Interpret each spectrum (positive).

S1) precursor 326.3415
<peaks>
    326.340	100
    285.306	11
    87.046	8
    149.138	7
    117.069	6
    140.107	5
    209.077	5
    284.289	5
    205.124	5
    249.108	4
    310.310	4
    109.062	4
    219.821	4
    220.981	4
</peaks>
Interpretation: Tentative composition C21H44NO+. This scan alone may not settle the call. RT 505 s.

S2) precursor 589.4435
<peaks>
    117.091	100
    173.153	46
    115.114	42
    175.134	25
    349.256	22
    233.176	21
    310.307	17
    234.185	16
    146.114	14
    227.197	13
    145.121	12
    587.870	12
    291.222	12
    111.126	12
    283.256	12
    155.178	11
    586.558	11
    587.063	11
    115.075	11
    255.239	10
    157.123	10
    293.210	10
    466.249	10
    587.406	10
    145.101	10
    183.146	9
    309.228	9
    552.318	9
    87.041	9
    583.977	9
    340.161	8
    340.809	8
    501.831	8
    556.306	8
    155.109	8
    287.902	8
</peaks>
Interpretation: Tentative composition C36H61O6+. This scan alone may not settle the call. RT 516 s.

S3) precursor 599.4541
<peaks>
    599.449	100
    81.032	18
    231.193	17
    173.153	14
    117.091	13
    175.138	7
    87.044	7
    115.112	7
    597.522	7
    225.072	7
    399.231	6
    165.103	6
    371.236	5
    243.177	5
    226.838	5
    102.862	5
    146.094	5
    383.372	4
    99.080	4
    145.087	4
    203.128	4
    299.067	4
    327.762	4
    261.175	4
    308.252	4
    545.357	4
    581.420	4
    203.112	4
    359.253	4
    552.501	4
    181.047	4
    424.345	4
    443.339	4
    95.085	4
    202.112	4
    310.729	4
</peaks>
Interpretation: Fragments with one fitting formula: 115.112 C7H15O+, 95.085 C7H11+, 87.044 C4H7O2+. RT 516 s.

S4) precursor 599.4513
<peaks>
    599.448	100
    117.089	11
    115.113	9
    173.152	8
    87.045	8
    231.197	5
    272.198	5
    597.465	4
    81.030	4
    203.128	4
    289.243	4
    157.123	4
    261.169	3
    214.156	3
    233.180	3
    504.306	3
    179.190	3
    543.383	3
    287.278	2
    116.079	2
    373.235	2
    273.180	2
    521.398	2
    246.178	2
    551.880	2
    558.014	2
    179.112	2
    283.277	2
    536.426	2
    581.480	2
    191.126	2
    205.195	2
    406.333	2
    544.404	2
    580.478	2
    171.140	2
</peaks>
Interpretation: Tentative composition C32H64NaO8+. Another ion of the same compound would help confirm this. RT 517 s.

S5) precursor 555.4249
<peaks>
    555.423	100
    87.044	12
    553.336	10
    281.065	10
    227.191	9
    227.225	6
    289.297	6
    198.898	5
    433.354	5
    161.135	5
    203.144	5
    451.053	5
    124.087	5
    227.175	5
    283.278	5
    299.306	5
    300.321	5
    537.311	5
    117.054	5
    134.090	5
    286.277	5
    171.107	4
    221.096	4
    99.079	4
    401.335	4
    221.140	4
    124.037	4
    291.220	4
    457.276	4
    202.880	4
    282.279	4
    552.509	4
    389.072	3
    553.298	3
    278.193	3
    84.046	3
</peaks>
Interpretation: Tentative composition C30H60NaO7+. This scan alone may not settle the call. RT 518 s.

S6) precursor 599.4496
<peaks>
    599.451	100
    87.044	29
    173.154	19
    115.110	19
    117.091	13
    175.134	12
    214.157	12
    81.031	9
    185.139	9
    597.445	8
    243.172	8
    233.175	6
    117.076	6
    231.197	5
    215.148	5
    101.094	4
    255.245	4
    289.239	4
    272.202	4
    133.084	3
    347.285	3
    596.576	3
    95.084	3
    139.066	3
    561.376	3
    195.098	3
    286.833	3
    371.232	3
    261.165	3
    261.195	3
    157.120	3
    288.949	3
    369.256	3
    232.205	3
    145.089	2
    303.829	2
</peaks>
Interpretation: Tentative composition C32H64NaO8+. Another ion of the same compound would help confirm this. RT 519 s.

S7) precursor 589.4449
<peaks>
    117.091	100 (C6H13O2+)
    175.132	83 (C9H19O3+)
    233.174	41 (C12H25O4+)
    87.044	26 (C4H7O2+)
    115.110	25
    115.077	22
    101.098	20
    146.114	19
    118.093	16
    173.152	16 (C10H21O2+)
    231.154	15
    116.115	15
    166.124	14
    231.199	12
    157.119	12
    188.088	11
    283.274	11
    587.537	11
    586.054	10
    125.097	10
    145.121	9
    587.416	9
    108.087	9
    157.086	9 (C8H13O3+)
    308.264	9
    284.824	8
    349.259	8 (C18H37O6+)
    323.807	8
    559.028	8
    161.135	8
    228.192	8
    367.292	8
    483.835	8
    284.265	7
    355.076	7
    368.266	7
</peaks>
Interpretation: Tentative composition C36H61O6+. This scan alone may not settle the call. RT 519 s.

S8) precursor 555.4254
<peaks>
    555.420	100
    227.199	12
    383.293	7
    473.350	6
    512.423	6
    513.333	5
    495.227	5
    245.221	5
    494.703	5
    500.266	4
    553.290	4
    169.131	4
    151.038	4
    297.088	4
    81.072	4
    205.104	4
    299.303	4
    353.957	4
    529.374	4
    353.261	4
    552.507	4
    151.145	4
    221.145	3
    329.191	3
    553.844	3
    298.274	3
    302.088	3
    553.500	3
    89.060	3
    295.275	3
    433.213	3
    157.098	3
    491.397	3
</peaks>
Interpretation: Tentative composition C30H60NaO7+. This scan alone may not settle the call. RT 519 s.

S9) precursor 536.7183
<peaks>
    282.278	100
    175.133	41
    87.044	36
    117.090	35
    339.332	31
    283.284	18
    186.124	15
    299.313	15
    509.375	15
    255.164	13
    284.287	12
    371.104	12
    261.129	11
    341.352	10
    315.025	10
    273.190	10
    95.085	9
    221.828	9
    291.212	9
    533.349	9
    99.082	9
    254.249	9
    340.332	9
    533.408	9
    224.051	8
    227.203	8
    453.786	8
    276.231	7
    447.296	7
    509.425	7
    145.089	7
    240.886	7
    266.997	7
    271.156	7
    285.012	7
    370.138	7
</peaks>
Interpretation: Fragments with one fitting formula: 95.085 C7H11+, 87.044 C4H7O2+. RT 519 s.

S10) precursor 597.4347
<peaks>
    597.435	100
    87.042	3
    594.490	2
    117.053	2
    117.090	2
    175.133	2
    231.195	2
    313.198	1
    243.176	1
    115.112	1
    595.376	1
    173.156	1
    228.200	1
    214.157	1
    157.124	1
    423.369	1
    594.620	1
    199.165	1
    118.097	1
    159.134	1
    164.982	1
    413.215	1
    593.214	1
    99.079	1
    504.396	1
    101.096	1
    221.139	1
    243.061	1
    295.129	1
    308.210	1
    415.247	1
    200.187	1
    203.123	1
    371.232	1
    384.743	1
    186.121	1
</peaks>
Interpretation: Tentative composition C32H62NaO8+. Another ion of the same compound would help confirm this. RT 521 s.

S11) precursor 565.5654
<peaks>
    282.278	100 (C18H36NO+)
    565.565	71 (precursor)
    310.309	34 (C20H40NO+)
    309.329	27
    327.335	26 (C20H43N2O+)
    311.316	19
    227.202	17
    190.168	15
    291.215	13
    562.485	13
    239.191	13
    117.094	12
    175.133	11
    123.108	10
    87.044	9 (C4H7O2+)
    299.301	9
    563.387	9
    99.080	9 (C6H11O+)
    473.298	9
    123.078	8
    209.131	8
    279.285	8
    156.094	7
    312.314	7
    250.253	7 (C17H32N+)
    311.287	7
    369.377	7
    199.166	6
    385.218	6
    235.129	6
    546.542	6
    298.166	6
    251.230	5
    328.336	5
    563.333	5
    310.255	5
</peaks>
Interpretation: Likely formula C36H72N2O2 ([M+H]+, ion C36H73N2O2+). This scan alone may not settle the call. RT 525 s.
Possible structures for C36H72N2O2 [M+H]+ (probability): N-[2-(hexadecanoylamino)ethyl]octadecanamide, CCCCCCCCCCCCCCCCCC(=O)NCCNC(=O)CCCCCCCCCCCCCCC: 15%; N-[4-(hexadecanoylamino)butyl]hexadecanamide, CCCCCCCCCCCCCCCC(=O)NCCCCNC(=O)CCCCCCCCCCCCCCC: 6%; other: 79%

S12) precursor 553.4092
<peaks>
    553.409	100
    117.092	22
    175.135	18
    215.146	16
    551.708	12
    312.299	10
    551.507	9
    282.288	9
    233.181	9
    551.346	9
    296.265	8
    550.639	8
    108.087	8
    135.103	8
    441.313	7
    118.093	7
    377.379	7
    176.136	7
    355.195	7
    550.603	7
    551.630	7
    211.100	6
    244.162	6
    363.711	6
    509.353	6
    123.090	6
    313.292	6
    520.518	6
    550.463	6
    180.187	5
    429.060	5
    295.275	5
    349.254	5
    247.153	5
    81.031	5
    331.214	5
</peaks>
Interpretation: Tentative composition C30H58NaO7+. This scan alone may not settle the call. RT 525 s.

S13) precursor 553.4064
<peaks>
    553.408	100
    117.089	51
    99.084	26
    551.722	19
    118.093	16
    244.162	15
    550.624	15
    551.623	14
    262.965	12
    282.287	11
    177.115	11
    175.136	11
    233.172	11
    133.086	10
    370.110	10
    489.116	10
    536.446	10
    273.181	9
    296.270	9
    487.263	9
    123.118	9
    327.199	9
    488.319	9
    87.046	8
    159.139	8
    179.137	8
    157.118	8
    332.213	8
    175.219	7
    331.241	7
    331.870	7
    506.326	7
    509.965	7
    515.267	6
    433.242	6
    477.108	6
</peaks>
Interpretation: Tentative composition C30H58NaO7+. This scan alone may not settle the call. Some main peaks are unassigned, so the spectrum may be mixed. RT 527 s.

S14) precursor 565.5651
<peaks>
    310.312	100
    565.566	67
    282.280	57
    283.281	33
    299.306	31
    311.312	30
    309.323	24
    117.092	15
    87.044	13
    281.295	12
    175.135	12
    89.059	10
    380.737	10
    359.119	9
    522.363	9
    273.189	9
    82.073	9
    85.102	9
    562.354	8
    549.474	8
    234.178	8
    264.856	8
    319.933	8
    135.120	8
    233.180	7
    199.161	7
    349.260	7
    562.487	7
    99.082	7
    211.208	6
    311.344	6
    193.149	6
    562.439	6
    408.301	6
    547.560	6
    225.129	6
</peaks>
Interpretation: Tentative composition C36H73N2O2+. RT 527 s.

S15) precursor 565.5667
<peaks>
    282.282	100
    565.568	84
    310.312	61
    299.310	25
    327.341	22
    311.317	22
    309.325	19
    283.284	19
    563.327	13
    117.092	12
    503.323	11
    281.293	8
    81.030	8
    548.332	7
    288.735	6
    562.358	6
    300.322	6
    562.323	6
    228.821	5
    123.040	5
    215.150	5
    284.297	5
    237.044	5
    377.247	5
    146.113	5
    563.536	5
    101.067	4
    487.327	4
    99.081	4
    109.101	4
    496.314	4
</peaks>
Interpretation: Tentative composition C36H73N2O2+. This scan alone may not settle the call. RT 529 s.

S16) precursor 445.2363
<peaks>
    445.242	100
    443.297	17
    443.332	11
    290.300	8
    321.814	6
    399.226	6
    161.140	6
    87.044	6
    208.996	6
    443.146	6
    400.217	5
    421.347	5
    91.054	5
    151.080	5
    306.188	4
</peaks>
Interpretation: Fragments with one fitting formula: 161.140 C6H17N4O+, 91.054 C7H7+, 87.044 C4H7O2+. Commonly read as 91.054 (benzyl or tropylium), though other structures fit. RT 530 s.

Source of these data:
Sample origin: Homo sapiens
Mass spectrometer: maXis impact HD
Study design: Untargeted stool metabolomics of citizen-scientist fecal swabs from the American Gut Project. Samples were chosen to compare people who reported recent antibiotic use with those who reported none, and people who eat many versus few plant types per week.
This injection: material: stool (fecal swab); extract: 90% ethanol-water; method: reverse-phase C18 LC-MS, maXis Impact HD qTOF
Data set: American Gut Phase 1 - Metabolomics
MassIVE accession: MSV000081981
